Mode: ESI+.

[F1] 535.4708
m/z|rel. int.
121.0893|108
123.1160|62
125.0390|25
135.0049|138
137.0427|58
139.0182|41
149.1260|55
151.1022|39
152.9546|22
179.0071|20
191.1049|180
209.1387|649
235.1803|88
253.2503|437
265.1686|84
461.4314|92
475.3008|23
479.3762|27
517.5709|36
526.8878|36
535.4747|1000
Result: Composition C34H63O4+; not identified further. This scan alone may not settle the call. Retention 18.0 min.

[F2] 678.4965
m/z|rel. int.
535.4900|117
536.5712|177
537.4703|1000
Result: Best ion formula, uncertain: C36H71NO8P+. The selected precursor is its M+2 isotope peak. Retention 18.1 min.

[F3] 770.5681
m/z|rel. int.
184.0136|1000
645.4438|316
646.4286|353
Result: Best ion formula, uncertain: C43H81NO8P+. (p = 0.64). Retention 18.1 min.

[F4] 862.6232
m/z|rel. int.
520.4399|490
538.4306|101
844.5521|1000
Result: Composition C46H88NO13+; not identified further. This scan alone may not settle the call. Much of the strong signal is not assigned to this ion. Retention 18.3 min.

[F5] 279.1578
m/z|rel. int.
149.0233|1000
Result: Best ion formula, uncertain: C16H23O4+. (p = 0.54). Retention 18.3 min.
Candidates for C16H22O4 [M+H]+, with the chance of each: Dibutyl phthalate, CCCCOC(=O)c1ccccc1C(=O)OCCCC (0.32); not listed (0.68)
Peaks: 149.0233: C8H5O3+

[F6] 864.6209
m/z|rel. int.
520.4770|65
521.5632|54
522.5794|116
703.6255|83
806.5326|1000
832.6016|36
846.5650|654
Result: Best ion formula, uncertain: C46H88NO13+. The selected precursor is its M+2 isotope peak. Retention 18.3 min.

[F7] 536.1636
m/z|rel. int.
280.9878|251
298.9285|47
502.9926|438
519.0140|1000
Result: Likely siloxane background ion. This scan alone may not settle the call. (p = 0.93). Retention 18.5 min.

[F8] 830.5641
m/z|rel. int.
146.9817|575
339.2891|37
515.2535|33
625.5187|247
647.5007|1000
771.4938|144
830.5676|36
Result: Likely formula C46H82NO8P ([M+Na]+, ion C46H82NNaO8P+). (p = 0.78). Retention 18.8 min.
Peaks: 146.9817: C2H5NaO4P+; 771.4938: C43H73NaO8P+; 830.5676: precursor

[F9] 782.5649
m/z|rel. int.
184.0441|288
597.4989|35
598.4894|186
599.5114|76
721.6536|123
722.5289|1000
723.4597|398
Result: Best ion formula, uncertain: C44H81NO8P+. Retention 19.1 min.

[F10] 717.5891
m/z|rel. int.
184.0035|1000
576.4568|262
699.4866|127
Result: Best ion formula, uncertain: C40H82N2O6P+. This scan alone may not settle the call. Retention 19.3 min.

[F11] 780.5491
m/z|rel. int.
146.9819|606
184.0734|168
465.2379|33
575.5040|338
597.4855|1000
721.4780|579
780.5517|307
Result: Likely formula C42H80NO8P ([M+Na]+, ion C42H80NNaO8P+). (p = 0.83). Retention 19.3 min.
Peaks: 146.9819: C2H5NaO4P+; 575.5040: C37H67O4+; 721.4780: C39H71NaO8P+; 780.5517: precursor

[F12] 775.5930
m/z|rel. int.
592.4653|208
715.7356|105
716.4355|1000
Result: Best ion formula, uncertain: C42H84N2O8P+. This scan alone may not settle the call. Much of the strong signal is not assigned to this ion. Retention 19.4 min.

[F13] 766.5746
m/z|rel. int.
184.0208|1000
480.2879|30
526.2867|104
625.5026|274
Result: Best ion formula, uncertain: C44H81NO7P+. This scan alone may not settle the call. Much of the strong signal is not assigned to this ion. Retention 19.6 min.

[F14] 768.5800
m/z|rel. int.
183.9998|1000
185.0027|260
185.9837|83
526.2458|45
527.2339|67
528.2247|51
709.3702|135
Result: Best ion formula, uncertain: C44H81NO7P+. The selected precursor is its M+2 isotope peak. (p = 0.51). Retention 19.6 min.

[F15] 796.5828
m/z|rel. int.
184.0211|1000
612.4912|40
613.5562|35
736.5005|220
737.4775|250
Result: Best ion formula, uncertain: C45H83NO8P+. Retention 19.6 min.

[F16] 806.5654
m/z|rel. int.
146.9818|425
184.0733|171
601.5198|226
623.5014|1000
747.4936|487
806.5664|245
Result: Likely the lipid PC 36:3 (C44H82NO8P, [M+Na]+). (p = 0.84). Retention 19.7 min.
Peaks: 146.9818: C2H5NaO4P+; 601.5198: C39H69O4+; 747.4936: C41H73NaO8P+; 806.5664: precursor

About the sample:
MS platform: LTQ Velos ETD
Sample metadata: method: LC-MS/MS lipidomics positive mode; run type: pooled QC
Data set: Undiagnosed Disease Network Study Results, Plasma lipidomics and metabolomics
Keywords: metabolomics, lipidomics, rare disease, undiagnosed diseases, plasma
